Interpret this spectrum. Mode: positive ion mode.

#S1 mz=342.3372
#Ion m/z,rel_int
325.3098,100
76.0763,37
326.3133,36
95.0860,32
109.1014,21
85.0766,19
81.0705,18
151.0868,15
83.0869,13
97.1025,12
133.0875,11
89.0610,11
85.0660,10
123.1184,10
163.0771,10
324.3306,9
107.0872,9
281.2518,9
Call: Ion formula probably C21H44NO2+. This ion alone may not settle the call. It comes off at 353 s.

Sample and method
Source: Zea mays
Instrument: Q-Exactive
Study design: Untargeted LC-MS/MS metabolomics of maize plants, with healthy and infected groups and a set of tissue-type samples. The design appears to compare healthy with infected plants.
Sample: method: Q-Exactive LC-MS/MS
Study: 3D-Maize I
Tags: Maize, Metabolomics, LC-MS/MS
Accession: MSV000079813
